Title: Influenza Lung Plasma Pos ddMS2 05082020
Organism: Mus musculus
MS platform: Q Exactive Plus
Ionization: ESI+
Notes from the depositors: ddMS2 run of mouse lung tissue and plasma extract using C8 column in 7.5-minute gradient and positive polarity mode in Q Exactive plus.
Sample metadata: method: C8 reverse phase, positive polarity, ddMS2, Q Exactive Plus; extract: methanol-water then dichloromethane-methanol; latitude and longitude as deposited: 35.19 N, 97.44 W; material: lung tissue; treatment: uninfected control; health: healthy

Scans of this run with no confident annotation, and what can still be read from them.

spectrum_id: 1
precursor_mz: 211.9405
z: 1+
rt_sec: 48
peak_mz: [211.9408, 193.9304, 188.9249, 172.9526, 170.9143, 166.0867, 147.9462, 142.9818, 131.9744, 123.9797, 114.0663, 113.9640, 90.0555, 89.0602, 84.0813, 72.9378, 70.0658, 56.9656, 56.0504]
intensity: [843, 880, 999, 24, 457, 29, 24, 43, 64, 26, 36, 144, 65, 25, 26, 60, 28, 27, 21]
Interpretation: Likely inorganic or metal-containing ion. Confidence 0.80.

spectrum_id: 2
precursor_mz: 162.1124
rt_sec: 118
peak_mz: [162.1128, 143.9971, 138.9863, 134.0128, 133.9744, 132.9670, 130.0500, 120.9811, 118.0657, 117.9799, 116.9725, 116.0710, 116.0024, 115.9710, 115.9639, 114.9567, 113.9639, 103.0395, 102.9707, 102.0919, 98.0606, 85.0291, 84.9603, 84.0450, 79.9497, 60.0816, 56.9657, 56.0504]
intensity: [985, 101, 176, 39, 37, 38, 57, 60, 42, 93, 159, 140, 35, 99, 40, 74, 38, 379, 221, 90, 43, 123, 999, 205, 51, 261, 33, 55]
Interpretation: Composition C7H16NO3+; not identified further.

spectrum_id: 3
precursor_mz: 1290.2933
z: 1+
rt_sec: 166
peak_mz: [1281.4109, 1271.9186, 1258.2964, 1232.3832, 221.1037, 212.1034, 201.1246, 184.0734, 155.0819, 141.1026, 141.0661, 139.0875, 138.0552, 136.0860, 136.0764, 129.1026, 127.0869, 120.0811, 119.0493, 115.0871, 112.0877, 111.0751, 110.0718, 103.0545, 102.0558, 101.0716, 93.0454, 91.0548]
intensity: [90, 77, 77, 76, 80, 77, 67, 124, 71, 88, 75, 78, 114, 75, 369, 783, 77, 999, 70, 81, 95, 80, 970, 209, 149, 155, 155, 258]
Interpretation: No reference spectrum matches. Formula: undetermined. Small ions: 141.1026 C7H13N2O+, 141.0661 C6H9N2O2+, 139.0875 C7H11N2O+, 136.0764 C8H10NO+, 129.1026 C6H13N2O+, 127.0869 C6H11N2O+, 120.0811 C8H10N+, 115.0871 C5H11N2O+, 110.0718 C5H8N3+, 103.0545 C8H7+, 102.0558 C4H8NO2+, 101.0716 C4H9N2O+, 93.0454 C5H5N2+, 91.0548 C7H7+. Often a marker: 136.0764 (tyrosine immonium), 120.0811 (phenylalanine immonium), 110.0718 (histidine immonium); isomers are possible.

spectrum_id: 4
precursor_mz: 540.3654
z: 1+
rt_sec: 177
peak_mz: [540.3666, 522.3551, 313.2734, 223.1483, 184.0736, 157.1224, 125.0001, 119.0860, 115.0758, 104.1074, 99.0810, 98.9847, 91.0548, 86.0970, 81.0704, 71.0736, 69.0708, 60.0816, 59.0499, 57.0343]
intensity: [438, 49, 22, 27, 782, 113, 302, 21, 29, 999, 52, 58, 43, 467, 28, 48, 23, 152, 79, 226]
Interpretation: Likely formula C26H54NO8P ([M+H]+, ion C26H55NO8P+). Likely class: Glycerophospholipids. Confidence 0.93.
Peak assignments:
  57.0343 = C3H5O+
  59.0499 = C3H7O+
  60.0816 = C3H10N+
  86.0970 = C5H12N+
  91.0548 = C7H7+
  98.9847 = H4O4P+
  99.0810 = C6H11O+
  104.1074 = C5H14NO+
  125.0001 = C2H6O4P+
  157.1224 = C9H17O2+
  184.0736 = C5H15NO4P+
  540.3666 = C26H55NO8P+ (precursor)

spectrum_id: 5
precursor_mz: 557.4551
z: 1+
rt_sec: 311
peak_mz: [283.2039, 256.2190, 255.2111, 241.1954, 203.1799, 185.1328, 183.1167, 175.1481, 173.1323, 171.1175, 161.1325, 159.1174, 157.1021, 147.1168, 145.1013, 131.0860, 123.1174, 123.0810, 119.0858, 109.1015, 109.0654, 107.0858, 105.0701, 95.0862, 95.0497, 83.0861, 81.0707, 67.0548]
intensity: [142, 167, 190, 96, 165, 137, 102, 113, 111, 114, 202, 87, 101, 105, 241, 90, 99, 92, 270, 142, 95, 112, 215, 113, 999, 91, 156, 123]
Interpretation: Best ion formula, uncertain: C36H61O4+. Confidence 0.69.
Peak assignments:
  67.0548 = C5H7+
  81.0707 = C6H9+
  83.0861 = C6H11+
  95.0497 = C6H7O+
  95.0862 = C7H11+
  105.0701 = C8H9+
  107.0858 = C8H11+
  109.0654 = C7H9O+
  109.1015 = C8H13+
  119.0858 = C9H11+
  123.0810 = C8H11O+
  123.1174 = C9H15+
  131.0860 = C10H11+
  145.1013 = C11H13+
  147.1168 = C11H15+
  157.1021 = C12H13+
  159.1174 = C12H15+
  161.1325 = C12H17+
  171.1175 = C13H15+
  173.1323 = C13H17+
  175.1481 = C13H19+
  183.1167 = C14H15+
  185.1328 = C14H17+
  203.1799 = C15H23+
  241.1954 = C18H25+
  255.2111 = C19H27+
  256.2190 = C19H28+•

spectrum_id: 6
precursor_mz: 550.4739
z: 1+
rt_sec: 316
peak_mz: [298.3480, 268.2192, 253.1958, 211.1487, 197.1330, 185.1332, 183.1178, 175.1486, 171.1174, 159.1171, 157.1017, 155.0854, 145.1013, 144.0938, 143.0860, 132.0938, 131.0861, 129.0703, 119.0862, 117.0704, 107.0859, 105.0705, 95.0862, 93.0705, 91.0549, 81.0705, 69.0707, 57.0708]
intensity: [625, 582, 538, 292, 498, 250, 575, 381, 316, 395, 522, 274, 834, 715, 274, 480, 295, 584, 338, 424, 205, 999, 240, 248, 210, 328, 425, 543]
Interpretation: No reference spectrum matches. Formula candidates: C34H65NO2P+ 0.10. Small ions: 171.1174 C13H15+, 159.1171 C12H15+, 157.1017 C12H13+, 145.1013 C11H13+, 143.0860 C11H11+, 131.0861 C10H11+, 129.0703 C10H9+, 119.0862 C9H11+, 117.0704 C9H9+, 107.0859 C8H11+, 105.0705 C8H9+, 95.0862 C7H11+, 93.0705 C7H9+, 91.0549 C7H7+, 81.0705 C6H9+, 69.0707 C5H9+, 57.0708 C4H9+. Often a marker: 91.0549 (benzyl or tropylium); isomers are possible.

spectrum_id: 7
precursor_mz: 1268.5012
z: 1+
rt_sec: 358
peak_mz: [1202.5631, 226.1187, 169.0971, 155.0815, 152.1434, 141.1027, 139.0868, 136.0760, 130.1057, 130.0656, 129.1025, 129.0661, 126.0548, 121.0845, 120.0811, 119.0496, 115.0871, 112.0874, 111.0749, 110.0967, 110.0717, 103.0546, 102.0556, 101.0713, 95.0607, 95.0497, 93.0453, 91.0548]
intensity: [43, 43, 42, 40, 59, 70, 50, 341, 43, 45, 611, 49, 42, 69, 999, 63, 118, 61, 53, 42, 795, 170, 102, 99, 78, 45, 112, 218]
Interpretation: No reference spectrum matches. Formula: undetermined. Small ions: 152.1434 C10H18N+, 141.1027 C7H13N2O+, 136.0760 C8H10NO+, 120.0811 C8H10N+, 115.0871 C5H11N2O+, 112.0874 C5H10N3+, 110.0717 C5H8N3+, 103.0546 C8H7+, 102.0556 C4H8NO2+, 101.0713 C4H9N2O+, 95.0607 C5H7N2+, 93.0453 C5H5N2+, 91.0548 C7H7+. Often a marker: 136.0760 (tyrosine immonium), 120.0811 (phenylalanine immonium), 110.0717 (histidine immonium); isomers are possible.
